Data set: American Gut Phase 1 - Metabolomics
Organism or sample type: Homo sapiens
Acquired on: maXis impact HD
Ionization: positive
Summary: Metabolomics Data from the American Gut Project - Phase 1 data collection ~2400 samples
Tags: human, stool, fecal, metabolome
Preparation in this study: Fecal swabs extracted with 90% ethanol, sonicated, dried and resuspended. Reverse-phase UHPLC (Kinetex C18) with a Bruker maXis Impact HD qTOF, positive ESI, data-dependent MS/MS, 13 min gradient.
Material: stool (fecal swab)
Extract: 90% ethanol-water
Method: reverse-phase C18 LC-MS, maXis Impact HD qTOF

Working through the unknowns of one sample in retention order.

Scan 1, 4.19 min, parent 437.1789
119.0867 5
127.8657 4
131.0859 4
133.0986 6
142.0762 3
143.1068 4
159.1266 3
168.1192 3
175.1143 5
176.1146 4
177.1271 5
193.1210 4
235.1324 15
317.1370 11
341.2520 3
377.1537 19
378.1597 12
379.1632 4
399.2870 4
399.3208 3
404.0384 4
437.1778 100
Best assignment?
Best ion formula, uncertain: C20H30NaO9+.

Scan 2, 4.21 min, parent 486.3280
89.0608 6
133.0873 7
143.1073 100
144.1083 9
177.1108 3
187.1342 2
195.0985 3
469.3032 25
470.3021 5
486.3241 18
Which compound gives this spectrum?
Best ion formula, uncertain: C22H48NO10+. This ion alone may not settle the call. Confidence 0.86.
Peaks: 486.3241: C22H48NO10+ (precursor); 143.1073: C8H15O2+

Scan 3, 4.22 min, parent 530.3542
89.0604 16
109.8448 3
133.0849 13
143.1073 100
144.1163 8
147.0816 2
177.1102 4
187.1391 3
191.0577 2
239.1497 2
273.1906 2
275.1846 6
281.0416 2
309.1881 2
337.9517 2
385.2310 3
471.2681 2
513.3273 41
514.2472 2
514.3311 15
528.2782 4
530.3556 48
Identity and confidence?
[M+NH4]+ of C24H48O11; best candidate, uncertain: CCCCCC(=O)OCCOCCOCCOCCOCCOCCOCCOCCOCCO. Class: Fatty Acyls. Confidence 0.69.
Ranked candidates for C24H48O11 [M+NH4]+: CCCCCC(=O)OCCOCCOCCOCCOCCOCCOCCOCCOCCO, p=69%; other, p=31%
Peaks: 530.3556: C24H52NO11+ (precursor); 513.3273: C24H49O11+ loss of NH3; 275.1846: C14H27O5+; 143.1073: C8H15O2+; 89.0604: C4H9O2+

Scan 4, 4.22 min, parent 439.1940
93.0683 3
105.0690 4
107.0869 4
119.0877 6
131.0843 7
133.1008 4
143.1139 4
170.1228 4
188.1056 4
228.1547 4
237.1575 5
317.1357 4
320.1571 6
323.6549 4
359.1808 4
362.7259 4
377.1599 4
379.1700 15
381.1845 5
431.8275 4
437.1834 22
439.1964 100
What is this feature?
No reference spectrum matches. No confident formula. Small ions: 105.0690 C8H9+.

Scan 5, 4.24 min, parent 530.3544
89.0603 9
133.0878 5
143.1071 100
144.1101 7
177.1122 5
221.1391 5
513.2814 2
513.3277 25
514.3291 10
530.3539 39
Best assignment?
[M+NH4]+ of C24H48O11, probably CCCCCC(=O)OCCOCCOCCOCCOCCOCCOCCOCCOCCO. Confidence 0.72.
Ranked candidates for C24H48O11 [M+NH4]+: CCCCCC(=O)OCCOCCOCCOCCOCCOCCOCCOCCOCCO, p=72%; other, p=28%
Peaks: 530.3539: C24H52NO11+ (precursor); 513.3277: C24H49O11+ loss of NH3; 221.1391: C10H21O5+ from *CCOCCOCCOCCOCCO; 177.1122: C8H17O4+ from *CCOCCOCCOCCO; 143.1071: C8H15O2+ from *CCOC(=O)CCCCC; 89.0603: C4H9O2+ from *CCOCCO

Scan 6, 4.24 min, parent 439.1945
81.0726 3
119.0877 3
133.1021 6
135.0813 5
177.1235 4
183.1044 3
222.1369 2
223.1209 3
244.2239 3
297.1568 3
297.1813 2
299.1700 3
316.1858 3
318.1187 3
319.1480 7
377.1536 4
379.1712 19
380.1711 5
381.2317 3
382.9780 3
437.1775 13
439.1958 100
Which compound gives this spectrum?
Best ion formula, uncertain: C20H32NaO9+. A better scan would help confirm this.

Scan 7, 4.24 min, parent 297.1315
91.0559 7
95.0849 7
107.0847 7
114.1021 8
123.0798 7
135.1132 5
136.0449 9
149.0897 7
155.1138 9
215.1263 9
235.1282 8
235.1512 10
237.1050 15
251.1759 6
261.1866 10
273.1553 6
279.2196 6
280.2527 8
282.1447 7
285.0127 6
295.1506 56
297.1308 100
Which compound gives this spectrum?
The ion is C13H22NaO6+. A better scan would help confirm this.

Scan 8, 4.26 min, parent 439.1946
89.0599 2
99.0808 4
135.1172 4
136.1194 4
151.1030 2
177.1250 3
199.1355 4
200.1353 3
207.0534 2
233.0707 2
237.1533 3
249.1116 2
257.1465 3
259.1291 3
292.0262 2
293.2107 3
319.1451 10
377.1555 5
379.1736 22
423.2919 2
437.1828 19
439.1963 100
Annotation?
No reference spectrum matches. No confident formula. Precursor loses C2H4O2 to 379.1736, C6H12O6 to 259.1291. Small ions: 135.1172 C10H15+, 99.0808 C6H11O+, 89.0599 C4H9O2+.

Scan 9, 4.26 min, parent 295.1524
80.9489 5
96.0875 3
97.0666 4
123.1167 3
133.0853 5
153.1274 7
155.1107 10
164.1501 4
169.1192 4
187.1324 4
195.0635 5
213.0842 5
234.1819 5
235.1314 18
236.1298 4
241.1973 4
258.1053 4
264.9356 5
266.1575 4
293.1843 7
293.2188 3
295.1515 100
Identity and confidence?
Best ion formula, uncertain: C14H24NaO5+. A better scan would help confirm this.

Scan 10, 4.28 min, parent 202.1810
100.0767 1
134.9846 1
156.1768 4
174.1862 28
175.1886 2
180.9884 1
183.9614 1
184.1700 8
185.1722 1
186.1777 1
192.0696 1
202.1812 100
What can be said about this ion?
Best ion formula, uncertain: C11H24NO2+. A better scan would help confirm this.

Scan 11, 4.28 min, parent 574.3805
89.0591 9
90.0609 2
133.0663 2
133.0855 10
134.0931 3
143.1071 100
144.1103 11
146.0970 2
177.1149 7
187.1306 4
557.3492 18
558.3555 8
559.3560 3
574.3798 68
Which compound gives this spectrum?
[M+NH4]+ of C26H52O12; best candidate, uncertain: CCCCCC(=O)OCCOCCOCCOCCOCCOCCOCCOCCOCCOCCO. Confidence 0.69.
Ranked candidates for C26H52O12 [M+NH4]+: CCCCCC(=O)OCCOCCOCCOCCOCCOCCOCCOCCOCCOCCO, p=69%; CCC(C)(C)C(=O)OCCOCCOCCOCCOCCOCCOCCOCCOCCOCCO, p=4%; other, p=27%
Peaks: 574.3798: C26H56NO12+ (precursor); 557.3492: C26H53O12+ loss of NH3; 143.1071: C8H15O2+; 89.0591: C4H9O2+

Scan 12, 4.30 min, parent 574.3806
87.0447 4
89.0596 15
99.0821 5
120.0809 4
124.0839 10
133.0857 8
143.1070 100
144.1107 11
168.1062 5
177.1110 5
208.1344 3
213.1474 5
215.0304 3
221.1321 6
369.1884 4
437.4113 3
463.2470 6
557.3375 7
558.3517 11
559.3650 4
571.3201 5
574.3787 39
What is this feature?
Best ion formula, uncertain: C26H56NO12+. Confidence 0.58.
Peaks: 574.3787: C26H56NO12+ (precursor); 221.1321: C17H17+; 213.1474: C12H21O3+; 177.1110: C8H17O4+; 143.1070: C8H15O2+; 120.0809: C8H10N+; 89.0596: C4H9O2+

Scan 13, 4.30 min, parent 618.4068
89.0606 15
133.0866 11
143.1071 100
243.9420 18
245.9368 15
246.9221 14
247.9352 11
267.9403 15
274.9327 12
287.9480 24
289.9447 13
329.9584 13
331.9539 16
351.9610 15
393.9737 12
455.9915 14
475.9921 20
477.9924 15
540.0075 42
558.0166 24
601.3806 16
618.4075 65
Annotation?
The ion is C28H60NO13+. A better scan would help confirm this. Much of the strong signal is not assigned to this ion.

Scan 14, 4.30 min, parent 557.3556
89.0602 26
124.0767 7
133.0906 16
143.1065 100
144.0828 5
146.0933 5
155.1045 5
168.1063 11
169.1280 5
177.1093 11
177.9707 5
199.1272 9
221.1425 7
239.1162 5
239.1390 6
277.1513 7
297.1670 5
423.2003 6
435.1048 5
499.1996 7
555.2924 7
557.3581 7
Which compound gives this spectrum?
The ion is C26H53O12+. A better scan would help confirm this. Confidence 0.93.
Peaks: 557.3581: C26H53O12+ (precursor); 143.1065: C8H15O2+; 89.0602: C4H9O2+

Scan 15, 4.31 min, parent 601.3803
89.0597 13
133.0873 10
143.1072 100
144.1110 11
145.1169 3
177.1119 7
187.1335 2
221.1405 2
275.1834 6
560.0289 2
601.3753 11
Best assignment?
Best ion formula, uncertain: C28H57O13+. Confidence 0.66.
Ranked candidates for C28H56O13 [M+H]+: CCCCCC(=O)OCCOCCOCCOCCOCCOCCOCCOCCOCCOCCOCCO, p=48%; other, p=52%
Peaks: 601.3753: C28H57O13+ (precursor); 275.1834: C14H27O5+; 177.1119: C8H17O4+; 143.1072: C8H15O2+; 89.0597: C4H9O2+
